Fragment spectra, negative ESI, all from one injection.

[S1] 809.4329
59.013 , 22 / 69.033 , 3 / 71.012 , 6 / 83.013 , 3 / 89.023 , 5 / 97.065 , 3 / 101.023 , 6 / 113.023 , 3 / 116.927 , 4 / 123.044 , 3 /
125.023 , 5 / 125.096 , 4 / 137.096 , 3 / 161.045 , 3 / 163.112 , 4 / 167.107 , 3 / 179.143 , 4 (C12H19O-) / 185.117 , 4 / 191.144 , 6 (C13H19O-) / 195.138 , 12 (C12H19O2-) /
205.123 , 9 (C13H17O2-) / 209.118 , 12 (C12H17O3-) / 211.134 , 4 / 223.134 , 100 (C13H19O3-) / 224.137 , 3 / 235.081 , 4 / 245.191 , 9 (C17H25O-) / 253.093 , 13 (C9H17O8-) / 263.202 , 2 / 289.181 , 49 (C18H25O3-) /
290.185 , 4 / 307.192 , 41 (C18H27O4-) / 308.193 , 3 / 459.224 , 5 (C22H35O10-) / 633.328 , 4 / 651.338 , 2
Which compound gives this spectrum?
Ion formula probably C42H65O15-. (p = 0.81). Collision energy 27.5.

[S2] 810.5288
57.033 , 2 / 59.012 , 1 / 71.012 , 1 / 78.958 , 10 / 93.070 , 1 / 97.065 , 2 / 121.101 , 9 / 125.023 , 2 / 125.096 , 6 / 152.995 , 2 /
168.043 , 1 / 185.118 , 12 (C10H17O3-) / 197.117 , 4 / 209.118 , 2 / 211.133 , 2 / 223.134 , 3 / 224.069 , 4 / 279.233 , 38 (C18H31O2-) / 280.237 , 3 / 291.197 , 100 (C18H27O3-) /
292.200 , 8 / 293.211 , 1 / 307.192 , 1 / 504.310 , 29 (C25H47NO7P-) / 505.314 , 4
Which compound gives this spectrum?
Ion formula probably C44H77NO10P-. (p = 0.65). Collision energy 27.5.

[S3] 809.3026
122.036 , 6 / 137.024 , 5 (C7H5O3-) / 149.023 , 17 / 150.031 , 42 / 165.018 , 23 / 165.055 , 39 (C9H9O3-) / 179.034 , 6 (C9H7O4-) / 180.042 , 15 / 195.066 , 62 (C10H11O4-) / 225.076 , 16 /
268.074 , 14 (C16H12O4-•) / 280.073 , 6 / 283.097 , 10 (C17H15O4-) / 296.068 , 6 / 299.092 , 6 (C17H15O5-) / 308.069 , 9 / 309.077 , 8 (C18H13O5-) / 312.064 , 13 (C17H12O6-•) / 322.084 , 6 / 323.092 , 19 (C19H15O5-) /
324.063 , 8 / 324.099 , 12 / 327.087 , 35 (C18H15O6-) / 338.115 , 8 / 339.087 , 56 (C19H15O6-) / 339.124 , 8 (C20H19O5-) / 342.111 , 34 (C19H18O6-•) / 343.116 , 6 / 354.110 , 14 / 357.134 , 98 (C20H21O6-) /
358.140 , 7 / 369.134 , 100 (C21H21O6-) / 370.137 , 7 / 373.129 , 29 (C20H21O7-) / 421.149 , 10 / 565.206 , 8 (C31H33O10-)
What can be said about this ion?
Tentatively COc1cc(C(O)C(CO)Oc2c(OC)cc(C(O)C(CO)Oc3c(OC)cc(C4Oc5c(OC)cc(C=CCO)cc5C4CO)cc3OC)cc2OC)ccc1O or a related isomer (C42H50O16, [M-H]-). (p = 0.51). Collision energy 27.5.
Structure candidates for C42H50O16 [M-H]-, most likely first: 0.37 COc1cc(C(O)C(CO)Oc2c(OC)cc(C(O)C(CO)Oc3c(OC)cc(C4Oc5c(OC)cc(C=CCO)cc5C4CO)cc3OC)cc2OC)ccc1O; 0.10 Phyllostadimer A, COc1cc(C(O)C2COC(c3cc(OC)c(O)c(OC)c3)C(C3COC(C(O)c4ccc(O)c(OC)c4)COC3c3cc(OC)c(O)c(OC)c3)CO2)ccc1O; 0.03 COc1cc(C(O)C(CO)Oc2c(OC)cc(C3OCC4C(c5cc(OC)c(OC(CO)C(O)c6ccc(O)c(OC)c6)c(OC)c5)OCC34)cc2OC)ccc1O; 0.50 something else

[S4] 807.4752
59.013 , 19 / 61.987 , 1 / 71.013 , 20 / 72.992 , 1 / 73.028 , 2 / 83.012 , 2 / 85.028 , 5 / 87.008 , 7 / 89.023 , 12 / 97.028 , 3 /
101.023 , 16 / 113.023 , 8 / 119.034 , 3 / 125.023 , 8 / 127.112 , 2 / 143.034 , 3 / 161.045 , 4 (C6H9O5-) / 171.102 , 100 (C9H15O3-) / 172.105 , 3 / 179.055 , 3 /
195.138 , 2 / 221.066 , 1 / 235.081 , 5 / 253.094 , 4 / 255.233 , 67 (C16H31O2-) / 256.236 , 5 / 277.217 , 2 / 287.077 , 3 / 293.211 , 7 / 295.228 , 10 (C18H31O3-) /
305.088 , 3 / 379.125 , 12 (C15H23O11-) / 397.135 , 40 (C15H25O12-) / 398.138 , 3 / 415.146 , 8 (C15H27O13-) / 653.372 , 1
Best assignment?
C40H71O16-; most likely C40H72O16 as [M-H]-. No structure assigned. (p = 0.76). Collision energy 27.5.

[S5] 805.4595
59.013 , 18 / 71.012 , 22 / 73.028 , 4 / 83.049 , 5 / 85.028 , 10 / 87.007 , 5 / 89.023 , 10 / 96.959 , 43 / 97.028 , 4 / 97.065 , 4 /
98.955 , 7 / 101.023 , 10 / 109.028 , 4 / 113.023 , 9 / 116.928 , 17 / 125.023 , 18 / 163.111 , 5 / 169.013 , 5 / 169.123 , 18 (C10H17O2-) / 171.102 , 27 (C9H15O3-) /
197.118 , 32 (C11H17O3-) / 199.133 , 11 (C11H19O3-) / 201.112 , 19 (C10H17O4-) / 209.118 , 100 (C12H17O3-) / 210.121 , 6 / 211.133 , 13 (C12H19O3-) / 227.129 , 35 (C12H19O4-) / 229.144 , 9 (C12H21O4-) / 235.082 , 15 (C9H15O7-) / 253.093 , 27 (C9H17O8-) /
309.207 , 10 (C18H29O4-) / 327.218 , 58 (C18H31O5-) / 341.233 , 33 (C19H33O5-) / 397.136 , 13 (C15H25O12-) / 769.365 , 5 / 787.392 , 5
What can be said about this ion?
Ion formula probably C40H69O16-. (p = 0.63). Collision energy 27.5.

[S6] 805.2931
59.013 , 20 / 71.013 , 22 / 75.007 , 13 / 85.028 , 17 / 87.008 , 68 / 89.023 , 11 / 109.029 , 8 (C6H5O2-) / 113.023 , 14 / 125.023 , 14 / 137.023 , 28 /
151.003 , 12 / 151.040 , 10 (C8H7O3-) / 165.018 , 100 (C8H5O4-) / 165.055 , 7 (C9H9O3-) / 166.026 , 40 / 167.034 , 8 (C8H7O4-) / 169.013 , 7 / 177.018 , 9 / 179.034 , 29 (C9H7O4-) / 180.042 , 53 (C9H8O4-•) /
181.050 , 53 (C9H9O4-) / 195.066 , 69 (C10H11O4-) / 203.034 , 8 (C11H7O4-) / 209.082 , 14 (C11H13O4-) / 210.053 , 12 (C10H10O5-•) / 225.076 , 43 (C11H13O5-) / 233.081 , 11 (C13H13O4-) / 313.068 , 11 / 387.109 , 9 (C20H19O8-) / 417.156 , 36 (C22H25O8-) /
477.177 , 11 (C24H29O10-) / 491.193 , 19 (C25H31O10-) / 505.170 , 10 (C25H29O11-) / 595.219 , 12 (C32H35O11-) / 669.256 , 26 (C35H41O13-) / 717.274 , 20
What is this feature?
Tentatively COc1cc(C(O)C(CO)Oc2c(OC)cc(C3OCC4C(c5cc(OC)c(OC6OC(CO)C(O)C(O)C6O)c(OC)c5)OCC34)cc2OC)cc(OC)c1O or a related isomer (C39H50O18, [M-H]-). (p = 0.50). Collision energy 27.5.
Structure candidates for C39H50O18 [M-H]-, most likely first: 0.12 COc1cc(C(O)C(CO)Oc2c(OC)cc(C3OCC4C(c5cc(OC)c(OC6OC(CO)C(O)C(O)C6O)c(OC)c5)OCC34)cc2OC)cc(OC)c1O; 0.88 something else

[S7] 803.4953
57.033 , 1 / 59.013 , 6 / 71.013 , 4 / 80.964 , 1 / 89.023 , 2 / 95.049 , 1 / 101.023 , 3 / 111.080 , 8 / 113.023 , 2 / 161.045 , 2 /
167.107 , 2 / 177.128 , 1 / 179.107 , 2 / 195.138 , 12 (C12H19O2-) / 211.134 , 1 / 223.133 , 4 (C13H19O3-) / 235.082 , 3 / 247.207 , 2 / 253.093 , 16 (C9H17O8-) / 256.132 , 1 /
275.202 , 4 (C18H27O2-) / 291.197 , 100 (C18H27O3-) / 292.200 , 8 / 293.212 , 81 (C18H29O3-) / 294.216 , 7 / 527.286 , 5 (C27H43O10-)
Which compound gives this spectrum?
Ion formula probably C45H71O12-. (p = 0.68). Collision energy 27.5.

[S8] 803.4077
59.013 , 10 / 61.987 , 1 / 69.033 , 1 / 71.013 , 9 / 73.028 , 1 / 83.013 , 1 / 85.028 , 2 / 87.008 , 2 / 89.023 , 7 / 96.959 , 3 /
97.028 , 1 / 101.023 , 7 / 113.023 , 4 / 119.034 , 2 / 125.024 , 5 (C6H5O3-) / 143.034 , 1 / 161.045 , 1 / 171.102 , 1 / 179.056 , 2 / 183.138 , 7 (C11H19O2-) /
193.123 , 1 / 209.118 , 1 / 211.133 , 100 (C12H19O3-) / 212.137 , 4 / 235.082 , 3 / 287.078 , 1 / 379.126 , 3 / 397.135 , 20 (C15H25O12-) / 415.145 , 4 (C15H27O13-) / 591.267 , 2 /
609.274 , 3 / 785.398 , 1
What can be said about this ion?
C39H63O17-; most likely C39H64O17 as [M-H]-. No structure assigned. (p = 0.87). Collision energy 27.5.

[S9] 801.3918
57.033 , 6 / 59.013 , 62 / 69.033 , 7 / 71.013 , 58 / 73.028 , 8 / 83.013 , 6 / 83.049 , 10 / 85.028 , 15 / 87.008 , 16 / 89.023 , 38 /
96.959 , 6 / 97.028 , 8 / 101.023 , 37 / 113.023 , 19 / 119.034 , 9 (C4H7O4-) / 125.023 , 20 (C6H5O3-) / 125.096 , 19 (C8H13O-) / 161.045 , 5 (C6H9O5-) / 171.102 , 44 (C9H15O3-) / 179.055 , 13 /
209.118 , 16 (C12H17O3-) / 211.134 , 22 (C12H19O3-) / 215.143 , 12 / 221.067 , 7 (C8H13O7-) / 233.154 , 60 (C15H21O2-) / 235.082 , 6 (C9H15O7-) / 249.150 , 28 (C15H21O3-) / 341.250 , 7 / 375.254 , 5 (C23H35O4-) / 385.239 , 26 (C24H33O4-) /
397.135 , 30 (C15H25O12-) / 403.249 , 44 (C24H35O5-) / 421.259 , 23 (C24H37O6-) / 783.381 , 100 (C39H59O16-) / 784.383 , 19 / 801.393 , 69 (precursor)
What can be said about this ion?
Ion formula probably C39H61O17-. (p = 0.56). Collision energy 27.5.

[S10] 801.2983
109.028 , 2 / 121.029 , 3 / 123.007 , 2 / 136.016 , 53 / 137.024 , 8 (C7H5O3-) / 151.003 , 10 / 151.039 , 69 (C8H7O3-) / 152.042 , 3 / 166.026 , 38 (C8H6O4-•) / 167.034 , 3 /
175.039 , 3 / 177.018 , 2 / 181.050 , 53 (C9H9O4-) / 189.055 , 3 / 190.062 , 2 / 191.034 , 3 / 205.051 , 3 / 205.086 , 2 / 206.058 , 3 / 221.081 , 7 (C12H13O4-) /
309.077 , 3 / 329.102 , 2 / 342.110 , 7 / 357.097 , 11 / 357.135 , 33 (C20H21O6-) / 358.138 , 2 / 369.134 , 2 / 371.152 , 2 / 372.121 , 13 (C20H20O7-•) / 387.145 , 100 (C21H23O7-) /
388.149 , 7 / 401.159 , 2 / 417.154 , 2 / 567.224 , 9 (C31H35O10-) / 597.234 , 30 (C32H37O11-) / 598.239 , 4
Identity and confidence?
Ion formula probably C40H49O17-. (p = 0.56). Collision energy 27.5.

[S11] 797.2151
57.033 , 3 / 59.012 , 4 / 71.013 , 2 / 85.028 , 2 / 109.029 , 1 / 116.927 , 2 / 121.028 , 5 / 124.016 , 1 / 125.023 , 4 / 135.044 , 2 /
137.024 , 2 / 147.044 , 2 / 149.024 , 2 / 150.032 , 5 / 163.039 , 3 / 181.050 , 2 / 211.076 , 2 / 227.071 , 4 / 242.095 , 2 / 253.051 , 3 /
254.058 , 3 / 255.066 , 24 (C15H11O4-) / 256.037 , 4 / 256.070 , 2 / 269.083 , 3 / 271.061 , 24 (C15H11O5-) / 272.065 , 2 / 286.085 , 25 (C16H14O5-•) / 287.088 , 2 / 301.108 , 100 (C17H17O5-) /
302.111 , 9 / 445.151 , 4 (C23H25O9-) / 463.162 , 3 / 487.161 , 2 / 505.172 , 20 (C25H29O11-) / 506.176 , 2
What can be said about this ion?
Ion formula probably C35H41O21-. (p = 0.89). Collision energy 27.5.

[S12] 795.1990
59.012 , 20 / 71.012 , 16 / 85.028 , 6 / 89.023 , 8 / 95.012 , 3 / 101.023 , 7 / 113.023 , 4 / 124.016 , 4 / 125.023 , 100 / 168.005 , 4 /
169.014 , 80 (C7H5O5-) / 174.031 , 39 (C10H6O3-•) / 175.039 , 4 / 187.039 , 9 / 188.047 , 10 / 201.056 , 4 / 202.027 , 3 / 229.087 , 15 (C14H13O3-) / 247.097 , 10 (C14H15O4-) / 257.082 , 4 /
275.093 , 4 (C15H15O5-) / 283.059 , 3 / 287.080 , 3 / 313.056 , 6 (C13H13O9-) / 331.068 , 15 (C13H15O10-) / 409.150 , 39 (C20H25O9-) / 410.154 , 4 / 421.058 , 4 / 437.146 , 72 (C21H25O10-) / 438.148 , 9 /
463.123 , 26 / 481.135 , 20 (C22H25O12-) / 588.720 , 3 / 625.180 , 7 / 751.208 , 5 (C34H39O19-) / 795.199 , 58 (precursor)
Which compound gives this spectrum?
C35H39O21-; most likely C35H40O21 as [M-H]-. No structure assigned. (p = 0.73). Collision energy 27.5.

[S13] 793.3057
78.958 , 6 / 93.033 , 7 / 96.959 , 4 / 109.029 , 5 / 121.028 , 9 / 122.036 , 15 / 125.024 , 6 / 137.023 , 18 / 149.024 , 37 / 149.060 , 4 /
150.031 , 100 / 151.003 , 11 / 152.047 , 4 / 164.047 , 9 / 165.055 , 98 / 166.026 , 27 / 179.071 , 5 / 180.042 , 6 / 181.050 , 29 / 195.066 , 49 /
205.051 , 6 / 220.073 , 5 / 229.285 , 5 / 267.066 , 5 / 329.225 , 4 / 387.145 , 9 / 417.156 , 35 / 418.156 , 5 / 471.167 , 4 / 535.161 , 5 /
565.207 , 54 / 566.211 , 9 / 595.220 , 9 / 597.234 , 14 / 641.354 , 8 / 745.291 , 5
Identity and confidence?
Small ions: 166.026 C6H4N3O3-, 150.031 C6H4N3O2-, 122.036 C5H4N3O-. Collision energy 27.5.

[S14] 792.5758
78.958 , 11 / 152.995 , 3 / 168.043 , 1 / 183.138 , 36 (C11H19O2-) / 184.142 , 2 / 224.069 , 4 / 255.233 , 30 (C16H31O2-) / 256.236 , 2 / 279.233 , 5 (C18H31O2-) / 297.153 , 2 /
297.244 , 100 (C18H33O3-) / 298.247 , 9 / 311.169 , 1 / 480.310 , 21 (C23H47NO7P-) / 481.315 , 3
What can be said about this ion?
Ion formula probably C42H83NO10P-. (p = 0.78). Collision energy 27.5.

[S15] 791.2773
57.033 , 12 / 59.013 , 61 / 71.012 , 42 / 85.028 , 49 / 89.023 , 29 / 96.959 , 11 / 101.023 , 21 / 113.023 , 15 / 119.049 , 12 / 125.023 , 45 (C6H5O3-) /
139.002 , 17 / 150.031 , 14 / 151.003 , 37 / 161.023 , 13 / 162.032 , 94 (C9H6O3-•) / 163.038 , 15 / 165.055 , 12 / 166.026 , 69 (C8H6O4-•) / 169.013 , 13 / 175.039 , 14 /
177.019 , 20 (C9H5O4-) / 177.055 , 58 (C10H9O3-) / 181.050 , 100 (C9H9O4-) / 191.035 , 12 (C10H7O4-) / 192.041 , 13 / 193.050 , 12 (C10H9O4-) / 203.035 , 26 (C11H7O4-) / 207.065 , 14 / 218.058 , 21 (C12H10O4-•) / 233.082 , 24 (C13H13O4-) /
236.068 , 31 / 251.092 , 68 (C13H15O5-) / 373.130 , 18 (C20H21O7-) / 432.141 , 46 / 433.151 , 57 (C22H25O9-) / 791.276 , 100 (precursor)
Annotation?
Ion formula probably C38H47O18-. (p = 0.88). Collision energy 27.5.

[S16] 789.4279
59.012 , 19 / 61.987 , 6 / 71.013 , 100 / 87.007 , 11 / 89.023 , 7 / 96.959 , 60 / 97.028 , 7 / 101.023 , 7 / 109.065 , 7 / 111.080 , 6 /
113.023 , 9 / 116.927 , 9 / 125.023 , 6 / 125.096 , 7 / 163.112 , 9 / 171.102 , 97 (C9H15O3-) / 197.118 , 27 (C11H17O3-) / 199.097 , 11 (C10H15O4-) / 199.133 , 8 (C11H19O3-) / 201.113 , 35 (C10H17O4-) /
207.102 , 18 / 209.118 , 84 (C12H17O3-) / 210.122 , 6 / 211.134 , 17 (C12H19O3-) / 225.113 , 18 (C12H17O4-) / 227.128 , 15 (C12H19O4-) / 235.082 , 8 (C9H15O7-) / 253.092 , 30 (C9H17O8-) / 289.181 , 48 (C18H25O3-) / 290.183 , 6 /
291.196 , 26 (C18H27O3-) / 307.192 , 11 (C18H27O4-) / 309.207 , 41 (C18H29O4-) / 343.248 , 17 (C19H35O5-) / 461.203 , 5 (C21H33O11-) / 789.428 , 15 (precursor)
What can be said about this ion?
C39H65O16-; most likely C39H66O16 as [M-H]-. No structure assigned. (p = 0.80). Collision energy 27.5.

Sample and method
Species named by the depositors: Indigofera bungeana
Mass spectrometer: Q Exactive
Study: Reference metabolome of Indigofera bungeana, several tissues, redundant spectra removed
